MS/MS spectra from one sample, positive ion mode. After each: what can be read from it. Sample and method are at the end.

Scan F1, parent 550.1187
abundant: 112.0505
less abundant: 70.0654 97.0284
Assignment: Small ions: 112.0505 C4H6N3O+, 97.0284 C5H5O2+, 70.0654 C4H8N+. Candidate ion formulas, none certain: C16H30N3O14P2+ (score 0.17, explains 100%). Elutes at 7.2 min.

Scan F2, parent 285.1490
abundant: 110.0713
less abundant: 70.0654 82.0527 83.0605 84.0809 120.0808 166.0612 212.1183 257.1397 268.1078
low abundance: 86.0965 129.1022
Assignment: Small ions: 129.1022 C6H13N2O+, 120.0808 C8H10N+, 110.0713 C5H8N3+, 86.0965 C5H12N+, 84.0809 C5H10N+, 83.0605 C4H7N2+, 70.0654 C4H8N+. Commonly read as 120.0808 (phenylalanine immonium), 110.0713 (histidine immonium), though other structures fit. Elutes at 7.3 min.

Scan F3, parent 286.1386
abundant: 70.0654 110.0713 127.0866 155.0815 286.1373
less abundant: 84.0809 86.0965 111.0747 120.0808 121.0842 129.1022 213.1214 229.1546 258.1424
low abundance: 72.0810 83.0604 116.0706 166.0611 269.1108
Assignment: Small ions: 155.0815 C7H11N2O2+, 129.1022 C6H13N2O+, 127.0866 C6H11N2O+, 120.0808 C8H10N+, 116.0706 C5H10NO2+, 110.0713 C5H8N3+, 86.0965 C5H12N+, 84.0809 C5H10N+, 83.0604 C4H7N2+, 72.0810 C4H10N+, 70.0654 C4H8N+. Commonly read as 110.0713 (histidine immonium), 86.0965 (leucine or isoleucine immonium), 84.0809 (lysine or pipecolate immonium), though other structures fit. Candidate ion formulas, none certain: C12H20N3O5+ (score 0.50, explains 77%). Elutes at 7.3 min.

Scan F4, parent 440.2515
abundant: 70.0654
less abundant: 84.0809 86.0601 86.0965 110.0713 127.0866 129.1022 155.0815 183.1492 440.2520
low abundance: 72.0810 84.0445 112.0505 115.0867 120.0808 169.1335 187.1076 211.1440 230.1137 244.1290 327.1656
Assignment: Small ions: 169.1335 C9H17N2O+, 155.0815 C7H11N2O2+, 129.1022 C6H13N2O+, 127.0866 C6H11N2O+, 115.0867 C5H11N2O+, 110.0713 C5H8N3+, 86.0965 C5H12N+, 86.0601 C4H8NO+, 84.0809 C5H10N+, 84.0445 C4H6NO+, 72.0810 C4H10N+, 70.0654 C4H8N+. Commonly read as 86.0965 (leucine or isoleucine immonium), 84.0809 (lysine or pipecolate immonium), 70.0654 (proline immonium), though other structures fit. Elutes at 7.3 min.

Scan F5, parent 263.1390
abundant: 70.0654 [C4H8N+]
less abundant: 86.0965 [C5H12N+] 263.1388 [C14H19N2O3+ precursor]
low abundance: 84.0809 [C5H10N+]
Assignment: Likely Prolylyphenylalanine, O=C(O)C(Cc1ccccc1)NC(=O)C1CCCN1 or a close isomer (C14H18N2O3, [M+H]+). Class: Carboxylic acids and derivatives. Elutes at 7.4 min.
Ranked candidates for C14H18N2O3 [M+H]+: Prolylyphenylalanine, O=C(O)C(Cc1ccccc1)NC(=O)C1CCCN1, p=77%; other, p=23%

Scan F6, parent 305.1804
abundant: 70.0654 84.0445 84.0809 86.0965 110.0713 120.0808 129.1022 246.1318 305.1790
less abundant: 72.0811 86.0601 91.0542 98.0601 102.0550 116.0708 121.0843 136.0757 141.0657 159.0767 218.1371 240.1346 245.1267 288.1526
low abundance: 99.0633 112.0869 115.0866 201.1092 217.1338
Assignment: [M+H]+ of C15H21N5O2; a weak lead is N=C(N)NCCCC1NC(=O)C(Cc2ccccc2)NC1=O or something close to it. Class: Carboxylic acids and derivatives. What was isolated is the M+1 isotope of that ion. Elutes at 7.4 min.

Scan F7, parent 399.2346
abundant: 70.0654 [C4H8N+]
less abundant: 72.0810 [C4H10N+] 84.0445 [C4H6NO+] 84.0809 [C5H10N+] 86.0601 [C4H8NO+] 86.0965 [C5H12N+] 110.0713 [C5H8N3+] 116.0706 [C5H10NO2+] 129.1022 [C6H13N2O+] 157.0973 [C7H13N2O2+] 158.0925 [C6H12N3O2+] 185.0920 [C8H13N2O3+] 215.1393 [C10H19N2O3+] 399.2346 [C17H31N6O5+ precursor]
low abundance: 112.0869 [C5H10N3+] 115.0867 [C5H11N2O+] 120.0807 [C8H10N+] 127.0866 [C6H11N2O+] 136.0756 [C8H10NO+] 155.0816 [C7H11N2O2+] 175.1190 [C6H15N4O2+] 197.1283 [C10H17N2O2+] 286.1502 [C11H20N5O4+]
Assignment: Likely Pyroglutamylisoleucylarginine, CCC(C)C(NC(=O)C1CCC(=O)N1)C(=O)NC(CCCN=C(N)N)C(=O)O or a close isomer (C17H30N6O5, [M+H]+). Class: Polypeptides. Elutes at 7.4 min.
Ranked candidates: CC(C)CC(NC(=O)C1CCC(=O)N1)C(=O)NC(CCCN=C(N)N)C(=O)O as [M+H]+, p=10%; glutamylleucylarginine, CC(C)CC(NC(=O)C(N)CCC(=O)O)C(=O)NC(CCCN=C(N)N)C(=O)O as [M+H-H2O]+, p=4%; Pyroglutamylisoleucylarginine, CCC(C)C(NC(=O)C1CCC(=O)N1)C(=O)NC(CCCN=C(N)N)C(=O)O as [M+H]+, p=4%; other, p=82%

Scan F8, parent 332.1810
abundant: 72.0810 [C4H10N+]
less abundant: 86.0965 [C5H12N+] 118.0862 [C5H12NO2+] 169.0972 [C8H13N2O2+] 187.1077 [C8H15N2O3+] 215.1028 [C9H15N2O4+] 233.1132 [C9H17N2O5+]
low abundance: 70.0654 [C4H8N+] 84.0809 [C5H10N+] 88.0393 [C3H6NO2+] 129.1022 [C6H13N2O+] 152.0707 [C8H10NO2+] 189.1316 198.0760 [C9H12NO4+]
Assignment: [M+H]+ of C14H25N3O6; a weak lead is Val-Asp-Val, CC(C)C(N)C(=O)NC(CC(=O)O)C(=O)NC(C(=O)O)C(C)C or something close to it. Elutes at 7.5 min.
Ranked candidates for C14H25N3O6 [M+H]+: Val-Asp-Val, CC(C)C(N)C(=O)NC(CC(=O)O)C(=O)NC(C(=O)O)C(C)C, p=62%; other, p=38%

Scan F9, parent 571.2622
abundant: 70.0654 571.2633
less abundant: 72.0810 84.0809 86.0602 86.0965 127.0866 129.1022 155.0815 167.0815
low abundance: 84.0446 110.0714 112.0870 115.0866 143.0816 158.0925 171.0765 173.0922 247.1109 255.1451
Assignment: Small ions: 171.0765 C7H11N2O3+, 167.0815 C8H11N2O2+, 158.0925 C6H12N3O2+, 155.0815 C7H11N2O2+, 129.1022 C6H13N2O+, 127.0866 C6H11N2O+, 115.0866 C5H11N2O+, 86.0965 C5H12N+, 86.0602 C4H8NO+, 84.0809 C5H10N+, 72.0810 C4H10N+, 70.0654 C4H8N+. Commonly read as 86.0965 (leucine or isoleucine immonium), 84.0809 (lysine or pipecolate immonium), 70.0654 (proline immonium), though other structures fit. Elutes at 7.5 min.

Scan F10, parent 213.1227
abundant: 70.0654 [C4H8N+] 72.0810 [C4H10N+] 213.1234 [C10H17N2O3+ precursor]
less abundant: 84.0808 [C5H10N+] 86.0601 [C4H8NO+] 86.0965 [C5H12N+] 114.0550 [C5H8NO2+] 116.0706 [C5H10NO2+] 123.0917 [C7H11N2+] 135.0916 [C8H11N2+] 139.1230 [C8H15N2+] 149.1074 [C9H13N2+] 167.1179 [C9H15N2O+] 177.1023 [C10H13N2O+] 195.1128 [C10H15N2O2+]
low abundance: 100.0756 [C5H10NO+] 110.0713 122.0964 [C8H12N+] 129.1022 [C6H13N2O+] 151.0864 [C8H11N2O+] 185.1285 [C9H17N2O2+]
Assignment: Ion C10H17N2O3+, likely [M+H]+ of C10H16N2O3; structure open. Class: Carboxylic acids and derivatives. Elutes at 7.5 min.
Ranked candidates for C10H16N2O3 [M+H]+: staphyloamide B, CC(C)C1NC(=O)C2(O)CCCN2C1=O, p=11%; CC(C)C1NC(=O)C2C(O)CCN2C1=O, p=6%; CC(C)C1N=C(O)C2CCC(O)N2C1=O (in silico), p=5%; 8,8-dihydroxy-1,7-diazatricyclo[7.3.0.03,7]dodecan-2-one, O=C1C2CCCN2C(O)(O)C2CCCN12, p=3%; other, p=75%

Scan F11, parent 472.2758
abundant: 84.0809 [C5H10N+] 129.1022 [C6H13N2O+] 472.2768 [C21H38N5O7+ precursor]
less abundant: 70.0654 [C4H8N+] 84.0445 [C4H6NO+] 86.0965 [C5H12N+] 197.1285 [C10H17N2O2+] 245.1130 [C10H17N2O5+]
low abundance: 129.0658 [C5H9N2O2+] 248.1603 [C10H22N3O4+] 454.2666 [C21H36N5O6+]
Assignment: Ion formula probably C21H38N5O7+. Elutes at 7.5 min.

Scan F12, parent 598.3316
abundant: 70.0654 [C4H8N+] 72.0810 [C4H10N+] 598.3306 [C25H44N9O8+ precursor]
less abundant: 84.0808 [C5H10N+] 86.0601 [C4H8NO+] 86.0965 [C5H12N+] 112.0869 [C5H10N3+] 115.0866 [C5H11N2O+] 127.0866 [C6H11N2O+] 129.1022 [C6H13N2O+] 136.0618 [C5H6N5+] 268.1403 [C11H18N5O3+] 379.2085
low abundance: 84.0445 [C4H6NO+] 97.0284 [C5H5O2+] 110.0713 [C5H8N3+] 143.0816 [C6H11N2O2+] 152.0817 [C7H10N3O+] 155.0814 [C7H11N2O2+] 171.0763 [C7H11N2O3+] 175.1076 [C7H15N2O3+] 181.0971 [C9H13N2O2+] 208.1080 [C10H14N3O2+] 209.0920 [C10H13N2O3+] 226.1189 [C10H16N3O3+] 240.1465 251.1141 [C11H15N4O3+] 308.1343
Assignment: Ion C25H44N9O8+, likely [M+H]+ of C25H43N9O8; structure open. Elutes at 7.5 min.
Ranked candidates for C25H43N9O8 [M+H]+: CC(C)C(NC(=O)CNC(=O)C(CCCNC(=N)N)NC(=O)C1CCC(=O)N1)C(=O)NC(C(=O)NCC(=O)O)C(C)C (in silico), p=12%; other, p=88%

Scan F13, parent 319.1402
abundant: 130.0652 [C9H8N+] 146.0601 [C9H8NO+] 188.0706 [C11H10NO2+] 285.0865
less abundant: 70.0654 [C4H8N+] 72.0810 [C4H10N+] 84.0809 [C5H10N+] 86.0965 [C5H12N+] 87.0554 [C3H7N2O+] 120.0807 [C8H10N+] 129.1023 [C6H13N2O+] 144.0808 [C10H10N+] 159.0919 [C10H11N2+] 159.1125 [C7H15N2O2+] 169.0760 [C11H9N2+] 170.0601 [C11H8NO+] 171.0916 [C11H11N2+] 205.0972 [C11H13N2O2+] 239.0816 [C14H11N2O2+] 243.0764 [C13H11N2O3+] 260.1027 [C13H14N3O3+] 284.1025 [C15H14N3O3+] 302.1129 [C15H16N3O4+]
low abundance: 118.0652 [C8H8N+] 132.0807 [C9H10N+] 211.0865 [C13H11N2O+] 215.0816 [C12H11N2O2+] 273.1340 [C14H17N4O2+]
Assignment: Likely Asn-Trp, NC(=O)CC(N)C(=O)NC(Cc1c[nH]c2ccccc12)C(=O)O or a close isomer (C15H18N4O4, [M+H]+). Class: Carboxylic acids and derivatives. Elutes at 7.7 min.
Ranked candidates for C15H18N4O4 [M+H]+: Asn-Trp, NC(=O)CC(N)C(=O)NC(Cc1c[nH]c2ccccc12)C(=O)O, p=73%; other, p=27%

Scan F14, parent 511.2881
abundant: 70.0654 [C4H8N+] 106.0651 [C7H8N+] 127.0866 [C6H11N2O+] 155.0815 [C7H11N2O2+] 160.0427 163.1077 [C6H15N2O3+]
less abundant: 84.0445 [C4H6NO+] 84.0809 [C5H10N+] 86.0601 [C4H8NO+] 86.0965 [C5H12N+] 114.0372 183.1492 [C10H19N2O+] 187.1077 [C8H15N2O3+] 244.1291 [C10H18N3O4+] 511.2905 [C23H39N6O7+ precursor]
low abundance: 72.0810 [C4H10N+] 102.0549 [C4H8NO2+] 129.1021 [C6H13N2O+] 141.1022 [C7H13N2O+] 145.0971 [C6H13N2O2+] 163.0875 [C9H11N2O+] 173.0710 [C10H9N2O+] 189.0869 [C7H13N2O4+] 191.0816 [C10H11N2O2+] 201.0665 [C11H9N2O2+] 208.1083 [C10H14N3O2+] 268.1650 [C13H22N3O3+] 333.0900
Assignment: Ion C23H39N6O7+, likely [M+H]+ of C23H38N6O7; structure open. Class: Polypeptides. A better scan would help confirm this. Elutes at 7.7 min.

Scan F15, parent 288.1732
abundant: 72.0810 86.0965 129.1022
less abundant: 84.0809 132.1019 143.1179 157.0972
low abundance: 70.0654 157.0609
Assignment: Small ions: 157.0972 C7H13N2O2+, 143.1179 C7H15N2O+, 132.1019 C6H14NO2+, 129.1022 C6H13N2O+, 86.0965 C5H12N+, 84.0809 C5H10N+, 72.0810 C4H10N+. Commonly read as 86.0965 (leucine or isoleucine immonium), 84.0809 (lysine or pipecolate immonium), though other structures fit. Elutes at 7.7 min.

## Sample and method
Instrument: Q Exactive
Study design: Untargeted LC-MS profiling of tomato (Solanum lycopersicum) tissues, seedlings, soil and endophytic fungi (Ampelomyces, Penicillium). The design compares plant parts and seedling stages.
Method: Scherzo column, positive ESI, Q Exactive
Run type: blank
Dataset: Tomato Endophyte Positive Mode
